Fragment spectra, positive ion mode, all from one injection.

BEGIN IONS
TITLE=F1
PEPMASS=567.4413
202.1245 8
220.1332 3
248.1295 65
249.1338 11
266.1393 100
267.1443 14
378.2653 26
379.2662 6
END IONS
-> Tentative composition C32H59N2O6+. A better scan would help confirm this. (p = 0.73). Eluted at 805 s.
Annotated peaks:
  202.1245 C13H16NO+
  248.1295 C14H18NO3+
  266.1393 C14H20NO4+
  378.2653 C22H36NO4+

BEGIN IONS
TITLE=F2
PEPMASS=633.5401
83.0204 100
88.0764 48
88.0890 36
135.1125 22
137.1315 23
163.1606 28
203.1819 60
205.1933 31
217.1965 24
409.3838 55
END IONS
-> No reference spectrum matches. No confident formula. Small ions: 88.0764 C4H10NO+. Eluted at 855 s.

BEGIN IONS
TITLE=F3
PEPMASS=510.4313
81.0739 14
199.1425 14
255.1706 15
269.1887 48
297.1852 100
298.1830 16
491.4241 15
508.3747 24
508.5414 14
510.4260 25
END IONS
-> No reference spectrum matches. Candidate ion formulas, none certain: C34H56NO2+ (score 0.42, explains 50%). Eluted at 783 s.

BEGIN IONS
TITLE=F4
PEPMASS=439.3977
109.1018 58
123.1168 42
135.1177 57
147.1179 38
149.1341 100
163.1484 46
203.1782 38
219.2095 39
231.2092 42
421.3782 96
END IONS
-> Ion formula C31H51O+; adduct and structure open. A better scan would help confirm this. (p = 0.97). Eluted at 850 s.
Annotated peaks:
  109.1018 C8H13+
  123.1168 C9H15+
  135.1177 C10H15+
  147.1179 C11H15+
  149.1341 C11H17+
  163.1484 C12H19+
  203.1782 C15H23+
  219.2095 C16H27+
  231.2092 C17H27+
  421.3782 C31H49+ loss of H2O

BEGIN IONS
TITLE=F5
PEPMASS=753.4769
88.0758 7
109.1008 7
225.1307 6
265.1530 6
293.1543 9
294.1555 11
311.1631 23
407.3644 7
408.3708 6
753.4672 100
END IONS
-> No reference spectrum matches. No confident formula. Small ions: 88.0758 C4H10NO+. Eluted at 810 s.

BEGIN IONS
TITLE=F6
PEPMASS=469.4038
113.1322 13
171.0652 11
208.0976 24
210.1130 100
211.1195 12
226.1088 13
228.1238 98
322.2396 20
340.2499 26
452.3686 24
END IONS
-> Tentative composition C27H53N2O4+. A better scan would help confirm this. (p = 0.62). Eluted at 787 s.
Annotated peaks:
  113.1322 C8H17+
  171.0652 C8H11O4+
  208.0976 C11H14NO3+
  210.1130 C11H16NO3+
  226.1088 C11H16NO4+
  228.1238 C11H18NO4+
  340.2499 C19H34NO4+
  452.3686 C27H50NO4+ loss of NH3

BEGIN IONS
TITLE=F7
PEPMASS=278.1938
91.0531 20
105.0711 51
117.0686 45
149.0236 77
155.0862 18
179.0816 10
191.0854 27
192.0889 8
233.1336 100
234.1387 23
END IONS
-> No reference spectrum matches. No confident formula. Losses from the precursor: C2H7N to 233.1336. Eluted at 845 s.

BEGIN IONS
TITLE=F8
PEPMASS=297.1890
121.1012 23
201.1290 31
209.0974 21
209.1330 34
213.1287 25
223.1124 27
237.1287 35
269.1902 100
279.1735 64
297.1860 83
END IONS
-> Tentative composition C20H25O2+. (p = 0.79). Eluted at 790 s.
Annotated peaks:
  121.1012 C9H13+
  201.1290 C14H17O+ loss of C6H8O
  209.0974 C15H13O+ loss of C5H12O
  209.1330 C16H17+ loss of C4H8O2
  213.1287 C15H17O+ loss of C5H8O
  223.1124 C16H15O+ loss of C4H10O
  237.1287 C17H17O+ loss of C3H8O
  269.1902 C19H25O+ loss of CO
  279.1735 C20H23O+ loss of H2O
  297.1860 C20H25O2+ precursor

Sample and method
Source given for the study: eudicotyledons
MS platform: Maxis II q-TOF
Preparation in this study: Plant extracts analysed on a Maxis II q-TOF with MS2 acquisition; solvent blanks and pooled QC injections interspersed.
Sample: material: stem
Dataset: Various plant parts
